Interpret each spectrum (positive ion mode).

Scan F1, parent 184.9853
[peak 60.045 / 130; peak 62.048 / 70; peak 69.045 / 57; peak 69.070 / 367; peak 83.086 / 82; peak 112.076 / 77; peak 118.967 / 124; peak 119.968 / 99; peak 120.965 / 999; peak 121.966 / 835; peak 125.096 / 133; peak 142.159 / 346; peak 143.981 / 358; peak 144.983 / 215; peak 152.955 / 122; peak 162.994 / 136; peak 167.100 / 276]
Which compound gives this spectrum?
Reads as inorganic or metal-containing ion. A better scan would help confirm this. (p = 0.78). RT 705 s.

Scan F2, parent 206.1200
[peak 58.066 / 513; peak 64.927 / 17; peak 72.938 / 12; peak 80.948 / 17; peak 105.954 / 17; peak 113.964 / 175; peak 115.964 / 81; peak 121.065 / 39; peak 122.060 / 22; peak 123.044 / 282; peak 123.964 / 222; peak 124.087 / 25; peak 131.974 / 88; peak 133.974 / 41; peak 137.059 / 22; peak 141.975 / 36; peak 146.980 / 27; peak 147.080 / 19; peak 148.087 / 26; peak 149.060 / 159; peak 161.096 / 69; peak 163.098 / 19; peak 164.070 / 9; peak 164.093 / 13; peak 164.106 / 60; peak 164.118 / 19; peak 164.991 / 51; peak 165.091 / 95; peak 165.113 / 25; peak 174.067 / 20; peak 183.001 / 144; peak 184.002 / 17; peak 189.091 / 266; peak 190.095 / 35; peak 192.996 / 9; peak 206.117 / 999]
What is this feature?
Unknown. RT 707 s.

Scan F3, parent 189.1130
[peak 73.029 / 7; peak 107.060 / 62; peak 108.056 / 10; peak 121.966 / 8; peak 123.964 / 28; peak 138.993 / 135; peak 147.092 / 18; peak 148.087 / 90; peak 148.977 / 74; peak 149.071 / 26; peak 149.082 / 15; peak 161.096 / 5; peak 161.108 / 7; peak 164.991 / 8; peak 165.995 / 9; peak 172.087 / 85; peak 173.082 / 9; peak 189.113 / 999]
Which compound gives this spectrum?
Composition C10H13N4+; not identified further. A better scan would help confirm this. (p = 0.97). RT 707 s.
Fragment ions: 189.113 C10H13N4+ precursor; 173.082 C9H9N4+ loss of CH4; 172.087 C10H10N3+ loss of NH3; 149.082 C7H9N4+ loss of C3H4; 148.087 C8H10N3+ loss of C2H3N; 147.092 C9H11N2+ loss of CH2N2; 108.056 C5H6N3+ loss of C5H7N; 107.060 C6H7N2+ loss of C4H6N2

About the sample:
Species: Rattus norvegicus
MS platform: Q Exactive
Preparation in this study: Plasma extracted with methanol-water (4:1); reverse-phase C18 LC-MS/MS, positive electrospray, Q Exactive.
Run details: method: C18 reverse phase, positive mode, Q Exactive; time: day 60; treatment: prebiotic diet; strain: Sprague-Dawley; material: blood plasma; extract: methanol-water (4:1); light cycle: circadian disruption; latitude and longitude as deposited: 40.10 N, 102.50 W
Data set: ONR Primary - Rat - plasma
